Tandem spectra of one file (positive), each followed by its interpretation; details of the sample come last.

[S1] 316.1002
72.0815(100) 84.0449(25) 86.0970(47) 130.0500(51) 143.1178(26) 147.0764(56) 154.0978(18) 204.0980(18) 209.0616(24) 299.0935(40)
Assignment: Best ion formula, uncertain: C11H19NNaO8+. It comes off at 2.2 min.

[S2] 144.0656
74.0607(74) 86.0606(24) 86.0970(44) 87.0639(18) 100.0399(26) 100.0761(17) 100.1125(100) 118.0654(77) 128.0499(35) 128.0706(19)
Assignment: Best ion formula, uncertain: C6H10NO3+. Much of the strong signal is not assigned to this ion. It comes off at 2.3 min.

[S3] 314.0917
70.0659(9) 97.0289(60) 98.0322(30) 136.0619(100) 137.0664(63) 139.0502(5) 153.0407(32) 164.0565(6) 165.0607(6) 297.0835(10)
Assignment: Likely 5'-Deoxy-5'-(methylsulfinyl)adenosine, C[S+]([O-])CC1OC(n2cnc3c(N)ncnc32)C(O)C1O or a close isomer (C11H15N5O4S, [M+H]+). It comes off at 2.3 min.
Ranked candidates for C11H15N5O4S [M+H]+: 5'-Deoxy-5'-(methylsulfinyl)adenosine, C[S+]([O-])CC1OC(n2cnc3c(N)ncnc32)C(O)C1O, p=0.36; not listed, p=0.64
Fragment ions: 164.0565 = C6H6N5O+; 153.0407 = C5H5N4O2+; 139.0502 = C6H7N2O2+; 136.0619 = C5H6N5+; 97.0289 = C5H5O2+; 70.0659 = C4H8N+

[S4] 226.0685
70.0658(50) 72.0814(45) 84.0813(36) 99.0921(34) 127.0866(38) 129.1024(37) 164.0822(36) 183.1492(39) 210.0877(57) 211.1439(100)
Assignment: Composition C8H13NNaO5+; not identified further. Another ion of the same compound would help confirm this. Much of the strong signal is not assigned to this ion. It comes off at 2.3 min.

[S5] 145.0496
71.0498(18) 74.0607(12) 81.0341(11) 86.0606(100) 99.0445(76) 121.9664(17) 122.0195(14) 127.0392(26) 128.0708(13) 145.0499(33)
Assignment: Composition C6H9O4+; not identified further. It comes off at 2.3 min.

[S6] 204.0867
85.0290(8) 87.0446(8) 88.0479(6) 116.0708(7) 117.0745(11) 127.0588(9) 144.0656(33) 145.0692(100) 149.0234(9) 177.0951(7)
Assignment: C8H14NO5+; most likely C8H13NO5 as [M+H]+. No structure assigned. Much of the strong signal is not assigned to this ion. It comes off at 2.3 min.

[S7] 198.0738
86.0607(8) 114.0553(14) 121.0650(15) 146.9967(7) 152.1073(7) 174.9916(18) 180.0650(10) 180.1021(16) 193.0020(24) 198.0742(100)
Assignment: Best ion formula, uncertain: C7H13NNaO4+. This scan alone may not settle the call. It comes off at 2.3 min.

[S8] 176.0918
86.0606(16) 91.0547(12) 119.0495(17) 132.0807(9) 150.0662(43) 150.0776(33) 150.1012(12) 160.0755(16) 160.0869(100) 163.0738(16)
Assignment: C7H14NO4+; most likely C7H13NO4 as [M+H]+. No structure assigned. Much of the strong signal is not assigned to this ion. It comes off at 2.4 min.

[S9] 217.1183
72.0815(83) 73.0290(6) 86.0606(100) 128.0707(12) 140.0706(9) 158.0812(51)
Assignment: C9H17N2O4+; most likely C9H16N2O4 as [M+H]+. No structure assigned. It comes off at 2.4 min.
Ranked candidates for C9H16N2O4 [M+H]+: CC(=O)NCCCC(=O)NC(C)C(=O)O (in silico), p=0.16; not listed, p=0.84
Fragment ions: 158.0812 = C7H12NO3+ (C2H5NO lost); 140.0706 = C7H10NO2+ (C2H7NO2 lost); 128.0707 = C6H10NO2+ (C3H7NO2 lost); 86.0606 = C4H8NO+; 73.0290 = C3H5O2+; 72.0815 = C4H10N+

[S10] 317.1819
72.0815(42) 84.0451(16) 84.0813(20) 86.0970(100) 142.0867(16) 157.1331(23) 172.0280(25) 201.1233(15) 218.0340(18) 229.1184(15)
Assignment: Best ion formula, uncertain: C13H25N4O5+. This spectrum alone may not be enough to confirm it. It comes off at 2.4 min.
Fragment ions: 229.1184 = C10H17N2O4+ (C3H8N2O lost); 201.1233 = C9H17N2O3+; 157.1331 = C8H17N2O+; 142.0867 = C7H12NO2+; 86.0970 = C5H12N+; 84.0813 = C5H10N+; 84.0451 = C4H6NO+; 72.0815 = C4H10N+

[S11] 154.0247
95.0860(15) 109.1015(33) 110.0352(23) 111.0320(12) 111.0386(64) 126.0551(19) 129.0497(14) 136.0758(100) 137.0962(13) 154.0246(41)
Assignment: Best ion formula, uncertain: C5H4N3O3+. This spectrum alone may not be enough to confirm it. It comes off at 2.4 min.

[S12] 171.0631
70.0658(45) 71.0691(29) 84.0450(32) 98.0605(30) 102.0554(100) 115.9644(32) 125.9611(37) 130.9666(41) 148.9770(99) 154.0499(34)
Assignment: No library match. Formula: undetermined. Low-mass fragments fit 102.0554 C4H8NO2+, 98.0605 C5H8NO+. It comes off at 2.4 min.

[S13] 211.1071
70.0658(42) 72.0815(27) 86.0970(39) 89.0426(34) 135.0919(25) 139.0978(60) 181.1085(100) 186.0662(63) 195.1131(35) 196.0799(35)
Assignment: Best ion formula, uncertain: C10H15N2O3+. This scan alone may not settle the call. It comes off at 2.5 min.

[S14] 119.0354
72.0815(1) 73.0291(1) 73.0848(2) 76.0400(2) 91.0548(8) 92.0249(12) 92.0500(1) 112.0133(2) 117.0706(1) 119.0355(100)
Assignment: Best ion formula, uncertain: C5H3N4+. It comes off at 2.5 min.

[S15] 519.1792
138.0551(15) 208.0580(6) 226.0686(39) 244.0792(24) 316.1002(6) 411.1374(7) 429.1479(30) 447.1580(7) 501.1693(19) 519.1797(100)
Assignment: [M+Na]+ of C19H32N2O13, probably (NAG)(NAM)-None, CC(=O)NC1C(OC2C(CO)OC(O)C(NC(C)=O)C2OC(C)C(=O)O)OC(CO)C(O)C1O. It comes off at 2.5 min.
Ranked candidates for C19H32N2O13 [M+Na]+: (NAG)(NAM)-None, CC(=O)NC1C(OC2C(CO)OC(O)C(NC(C)=O)C2OC(C)C(=O)O)OC(CO)C(O)C1O, p=0.74; CC(=O)NC(C=O)C(OC(C)C(=O)O)C(OC1OC(CO)C(O)C(O)C1NC(C)=O)C(O)CO, p=0.10; beta-MurNAc-(1->4)-GlcpNAc, CC(=O)NC1C(O)OC(CO)C(OC2OC(CO)C(O)C(OC(C)C(=O)O)C2NC(C)=O)C1O, p=0.03; not listed, p=0.13
Fragment ions: 519.1797 = C19H32N2NaO13+ precursor; 501.1693 = C19H30N2NaO12+ (H2O lost); 447.1580 = C16H28N2NaO11+ (C3H4O2 lost); 429.1479 = C16H26N2NaO10+ (C3H6O3 lost); 411.1374 = C16H24N2NaO9+; 316.1002 = C11H19NNaO8+; 244.0792 = C8H15NNaO6+; 226.0686 = C8H13NNaO5+; 208.0580 = C8H11NNaO4+; 138.0551 = C7H8NO2+

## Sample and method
Mass spectrometer: Q Exactive
Extract: methanol
Run type: medium control
Medium: MYM
Title: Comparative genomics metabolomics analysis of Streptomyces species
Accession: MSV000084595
